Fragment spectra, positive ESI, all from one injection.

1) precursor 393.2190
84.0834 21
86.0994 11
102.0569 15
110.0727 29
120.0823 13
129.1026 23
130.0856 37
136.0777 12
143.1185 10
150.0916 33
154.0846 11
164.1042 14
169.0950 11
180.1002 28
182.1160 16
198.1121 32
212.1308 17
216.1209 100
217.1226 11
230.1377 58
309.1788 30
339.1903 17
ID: Tentative composition C17H33N2O8+. A better scan would help confirm this. It comes off at 2.5 min.

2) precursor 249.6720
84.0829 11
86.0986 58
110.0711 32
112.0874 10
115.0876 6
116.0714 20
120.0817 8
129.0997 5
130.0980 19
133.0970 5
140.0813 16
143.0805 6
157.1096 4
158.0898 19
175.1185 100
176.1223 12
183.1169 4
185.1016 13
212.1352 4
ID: No formula scored well. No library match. It comes off at 2.5 min.

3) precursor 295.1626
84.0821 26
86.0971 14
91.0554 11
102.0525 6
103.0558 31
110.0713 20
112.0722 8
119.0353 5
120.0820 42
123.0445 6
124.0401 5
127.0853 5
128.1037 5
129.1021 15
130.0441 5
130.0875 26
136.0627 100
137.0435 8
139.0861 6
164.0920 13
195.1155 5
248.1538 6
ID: Ion C15H23N2O4+, likely [M+H]+ of C15H22N2O4; structure open. A better scan would help confirm this. It comes off at 2.5 min.
Peak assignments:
- 86.0971: C5H12N+
- 91.0554: C7H7+
- 120.0820: C8H10N+
- 123.0445: C7H7O2+
- 124.0401: C6H6NO2+
- 129.1021: C6H13N2O+
- 130.0875: C6H12NO2+
- 136.0627: C7H8N2O+•
- 139.0861: C7H11N2O+
- 164.0920: C6H14NO4+

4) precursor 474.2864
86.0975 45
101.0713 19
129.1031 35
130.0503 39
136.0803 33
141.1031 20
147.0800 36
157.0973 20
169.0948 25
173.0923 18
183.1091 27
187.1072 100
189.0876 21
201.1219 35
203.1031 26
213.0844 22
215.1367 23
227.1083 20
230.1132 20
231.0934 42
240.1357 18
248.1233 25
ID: Low-mass fragments fit 173.0923 C7H13N2O3+, 157.0973 C7H13N2O2+, 141.1031 C7H13N2O+, 130.0503 C5H8NO3+, 129.1031 C6H13N2O+, 101.0713 C4H9N2O+. No formula scored well. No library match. It comes off at 2.5 min.

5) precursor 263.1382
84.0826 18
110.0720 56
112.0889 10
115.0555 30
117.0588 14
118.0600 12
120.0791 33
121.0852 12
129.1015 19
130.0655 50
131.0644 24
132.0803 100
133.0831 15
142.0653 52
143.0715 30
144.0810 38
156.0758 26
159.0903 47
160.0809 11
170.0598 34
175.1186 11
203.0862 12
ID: Low-mass fragments fit 144.0810 C10H10N+, 142.0653 C10H8N+, 130.0655 C9H8N+. Possible markers: 130.0655 (indole methylene). No formula scored well. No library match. It comes off at 2.5 min.

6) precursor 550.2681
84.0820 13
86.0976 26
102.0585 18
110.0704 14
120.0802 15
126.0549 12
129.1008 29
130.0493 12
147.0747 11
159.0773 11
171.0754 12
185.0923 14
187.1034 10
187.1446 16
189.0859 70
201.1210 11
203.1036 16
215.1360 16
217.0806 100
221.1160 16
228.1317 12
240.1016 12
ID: Tentative composition C22H40N5O11+. It comes off at 2.6 min.
Peak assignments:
- 120.0802: C8H10N+
- 126.0549: C6H8NO2+
- 130.0493: C5H8NO3+
- 159.0773: C6H11N2O3+
- 171.0754: C5H9N5O2+•
- 185.0923: C8H13N2O3+
- 187.1446: C9H19N2O2+
- 203.1036: C8H15N2O4+
- 217.0806: C6H11N5O4+•
- 221.1160: C11H15N3O2+•
- 228.1317: C5H18N5O5+
- 240.1016: C15H14NO2+

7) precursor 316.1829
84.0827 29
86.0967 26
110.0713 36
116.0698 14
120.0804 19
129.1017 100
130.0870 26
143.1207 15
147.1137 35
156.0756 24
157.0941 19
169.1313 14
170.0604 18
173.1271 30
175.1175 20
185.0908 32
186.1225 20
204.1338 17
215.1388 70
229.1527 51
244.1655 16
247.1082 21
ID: Ion C14H26N3O5+, likely [M+H]+ of C14H25N3O5; structure open. It comes off at 2.6 min.
Peak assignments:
- 86.0967: C5H12N+
- 110.0713: C5H8N3+
- 120.0804: C8H10N+
- 129.1017: C6H13N2O+
- 130.0870: C6H12NO2+
- 147.1137: C6H15N2O2+
- 170.0604: C11H8NO+
- 204.1338: C8H18N3O3+
- 215.1388: C10H19N2O3+
- 244.1655: C11H22N3O3+ (C3H4O2 lost)

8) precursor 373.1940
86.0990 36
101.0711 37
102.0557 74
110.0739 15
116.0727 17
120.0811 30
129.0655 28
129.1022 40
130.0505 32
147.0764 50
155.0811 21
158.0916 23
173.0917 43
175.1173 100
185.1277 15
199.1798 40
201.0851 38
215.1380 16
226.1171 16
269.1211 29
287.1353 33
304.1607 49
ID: Tentative composition C17H29N2O7+. This ion alone may not settle the call. It comes off at 2.6 min.

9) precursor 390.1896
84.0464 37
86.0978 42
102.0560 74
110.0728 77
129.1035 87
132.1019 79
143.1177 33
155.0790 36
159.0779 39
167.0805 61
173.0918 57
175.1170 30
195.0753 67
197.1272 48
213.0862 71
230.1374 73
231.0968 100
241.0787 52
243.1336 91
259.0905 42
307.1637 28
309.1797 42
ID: Low-mass fragments fit 173.0918 C7H13N2O3+. No formula scored well. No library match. It comes off at 2.6 min.

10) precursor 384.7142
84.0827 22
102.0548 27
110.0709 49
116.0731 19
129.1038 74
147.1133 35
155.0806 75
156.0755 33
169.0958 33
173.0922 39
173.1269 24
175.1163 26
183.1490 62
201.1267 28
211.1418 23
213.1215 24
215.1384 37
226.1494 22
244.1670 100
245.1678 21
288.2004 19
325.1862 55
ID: Low-mass fragments fit 173.0922 C7H13N2O3+, 147.1133 C6H15N2O2+, 110.0709 C5H8N3+, 102.0548 C4H8NO2+. Possible markers: 110.0709 (histidine immonium). No formula scored well. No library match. It comes off at 2.6 min.

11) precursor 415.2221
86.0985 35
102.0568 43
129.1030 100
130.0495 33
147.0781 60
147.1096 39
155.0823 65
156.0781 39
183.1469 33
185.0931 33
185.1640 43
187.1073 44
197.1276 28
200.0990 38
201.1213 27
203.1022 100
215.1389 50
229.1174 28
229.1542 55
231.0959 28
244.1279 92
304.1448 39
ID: Low-mass fragments fit 155.0823 C7H11N2O2+, 130.0495 C5H8NO3+, 129.1030 C6H13N2O+. No formula scored well. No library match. It comes off at 2.6 min.

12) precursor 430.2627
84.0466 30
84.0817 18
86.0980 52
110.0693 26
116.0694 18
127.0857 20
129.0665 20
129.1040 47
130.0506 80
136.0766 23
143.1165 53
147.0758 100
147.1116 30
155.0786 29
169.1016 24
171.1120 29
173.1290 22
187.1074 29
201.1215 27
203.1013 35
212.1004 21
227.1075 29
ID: Ion C19H36N5O6+, likely [M+H]+ of C19H35N5O6; structure open. A better scan would help confirm this. It comes off at 2.6 min.
Peak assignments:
- 84.0817: C5H10N+
- 129.0665: C5H9N2O2+
- 130.0506: C5H8NO3+
- 136.0766: C8H10NO+
- 169.1016: C13H13+
- 173.1290: C8H17N2O2+
- 187.1074: C8H15N2O3+
- 227.1075: C15H15O2+

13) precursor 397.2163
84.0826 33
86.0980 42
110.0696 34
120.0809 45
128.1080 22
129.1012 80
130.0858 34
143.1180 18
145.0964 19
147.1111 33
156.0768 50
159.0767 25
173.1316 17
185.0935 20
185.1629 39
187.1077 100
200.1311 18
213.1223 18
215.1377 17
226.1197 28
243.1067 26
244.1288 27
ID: Low-mass fragments fit 159.0767 C6H11N2O3+, 156.0768 C6H10N3O2+, 128.1080 C7H14NO+, 120.0809 C8H10N+. Possible markers: 120.0809 (phenylalanine immonium). No formula scored well. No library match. It comes off at 2.6 min.

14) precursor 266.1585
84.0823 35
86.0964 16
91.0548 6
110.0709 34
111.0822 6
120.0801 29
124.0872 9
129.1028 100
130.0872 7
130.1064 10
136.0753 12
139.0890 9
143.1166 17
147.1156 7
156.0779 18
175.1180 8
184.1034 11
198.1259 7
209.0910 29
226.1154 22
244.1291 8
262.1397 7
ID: Precursor loses C6H12O6 to 86.0964. Low-mass fragments fit 129.1028 C6H13N2O+, 124.0872 C6H10N3+, 110.0709 C5H8N3+, 91.0548 C7H7+, 86.0964 C5H12N+. Possible markers: 110.0709 (histidine immonium), 86.0964 (leucine or isoleucine immonium). No formula scored well. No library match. It comes off at 2.6 min.

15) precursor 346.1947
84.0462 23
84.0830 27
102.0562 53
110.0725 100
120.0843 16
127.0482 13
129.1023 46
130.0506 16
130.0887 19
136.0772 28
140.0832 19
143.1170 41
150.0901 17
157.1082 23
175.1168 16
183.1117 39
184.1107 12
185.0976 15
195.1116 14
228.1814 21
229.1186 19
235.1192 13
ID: The ion is C15H28N3O6+. A better scan would help confirm this. It comes off at 2.6 min.

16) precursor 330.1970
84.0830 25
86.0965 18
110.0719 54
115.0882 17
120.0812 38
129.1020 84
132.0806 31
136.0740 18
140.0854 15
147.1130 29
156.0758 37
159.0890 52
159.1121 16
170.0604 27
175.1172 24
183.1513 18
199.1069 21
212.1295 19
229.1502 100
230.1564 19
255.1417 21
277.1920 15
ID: Low-mass fragments fit 147.1130 C6H15N2O2+, 132.0806 C9H10N+, 120.0812 C8H10N+, 86.0965 C5H12N+. Possible markers: 120.0812 (phenylalanine immonium), 86.0965 (leucine or isoleucine immonium). No formula scored well. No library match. It comes off at 2.6 min.

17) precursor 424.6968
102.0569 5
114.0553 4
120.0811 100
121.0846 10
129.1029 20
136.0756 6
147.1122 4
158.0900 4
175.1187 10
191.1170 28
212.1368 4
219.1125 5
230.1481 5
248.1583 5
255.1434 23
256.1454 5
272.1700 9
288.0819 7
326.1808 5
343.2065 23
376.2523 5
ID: Low-mass fragments fit 129.1029 C6H13N2O+, 120.0811 C8H10N+. Possible markers: 120.0811 (phenylalanine immonium). No formula scored well. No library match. It comes off at 2.7 min.

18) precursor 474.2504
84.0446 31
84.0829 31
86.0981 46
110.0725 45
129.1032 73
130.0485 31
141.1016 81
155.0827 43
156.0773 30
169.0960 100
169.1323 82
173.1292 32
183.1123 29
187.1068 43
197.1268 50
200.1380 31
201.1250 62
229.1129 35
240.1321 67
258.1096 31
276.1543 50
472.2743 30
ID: Low-mass fragments fit 173.1292 C8H17N2O2+, 156.0773 C6H10N3O2+, 129.1032 C6H13N2O+, 84.0446 C4H6NO+. Possible markers: 84.0446 (glutamate or glutamine fragment). No formula scored well. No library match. It comes off at 2.7 min.

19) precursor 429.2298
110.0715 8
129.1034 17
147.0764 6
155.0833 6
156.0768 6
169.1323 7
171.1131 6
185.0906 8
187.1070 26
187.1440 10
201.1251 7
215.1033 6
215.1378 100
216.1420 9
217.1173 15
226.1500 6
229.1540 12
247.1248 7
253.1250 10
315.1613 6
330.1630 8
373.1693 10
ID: Tentative composition C19H33N4O7+. A better scan would help confirm this. It comes off at 2.7 min.

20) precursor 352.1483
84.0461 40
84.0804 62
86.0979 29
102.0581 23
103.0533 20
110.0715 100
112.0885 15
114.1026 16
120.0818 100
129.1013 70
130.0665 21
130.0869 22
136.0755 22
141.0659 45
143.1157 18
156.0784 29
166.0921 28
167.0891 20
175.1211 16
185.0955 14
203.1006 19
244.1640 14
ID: Tentative composition C16H22N3O6+. It comes off at 2.7 min.
Peak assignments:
- 84.0804: C5H10N+
- 110.0715: C5H8N3+
- 114.1026: C5H12N3+
- 120.0818: C8H10N+
- 130.0869: C6H12NO2+
- 136.0755: C8H10NO+
- 141.0659: C6H9N2O2+
- 185.0955: C11H11N3+•
Candidates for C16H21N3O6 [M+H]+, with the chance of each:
- Glu-Gly-Phe, NC(CCC(=O)O)C(=O)NCC(=O)NC(Cc1ccccc1)C(=O)O 0.23
- Phe-Gly-Glu, NC(Cc1ccccc1)C(=O)NCC(=O)NC(CCC(=O)O)C(=O)O 0.05
- not listed 0.72

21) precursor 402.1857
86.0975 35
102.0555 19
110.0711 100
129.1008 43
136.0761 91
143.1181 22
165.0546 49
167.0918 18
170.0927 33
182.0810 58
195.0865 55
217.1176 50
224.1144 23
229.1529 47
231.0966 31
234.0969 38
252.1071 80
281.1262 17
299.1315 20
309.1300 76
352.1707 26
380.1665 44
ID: Low-mass fragments fit 170.0927 C7H12N3O2+, 143.1181 C7H15N2O+, 136.0761 C8H10NO+, 110.0711 C5H8N3+, 102.0555 C4H8NO2+. Possible markers: 136.0761 (tyrosine immonium), 110.0711 (histidine immonium). No formula scored well. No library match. It comes off at 2.7 min.

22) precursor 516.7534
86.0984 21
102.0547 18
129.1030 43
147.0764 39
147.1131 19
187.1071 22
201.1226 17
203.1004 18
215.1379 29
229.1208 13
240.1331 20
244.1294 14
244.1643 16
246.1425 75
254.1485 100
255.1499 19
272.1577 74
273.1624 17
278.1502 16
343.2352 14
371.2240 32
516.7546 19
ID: Low-mass fragments fit 147.1131 C6H15N2O2+, 147.0764 C5H11N2O3+, 129.1030 C6H13N2O+, 102.0547 C4H8NO2+. No formula scored well. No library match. It comes off at 2.7 min.

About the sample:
Organism or sample type: Mus musculus
Acquired on: maXis 4G
Material: duodenum
Extract: methanol-water (7:3)
Treatment: vehicle
Title: Bile acids gavage experiment
Keywords: bile acids, mice
MassIVE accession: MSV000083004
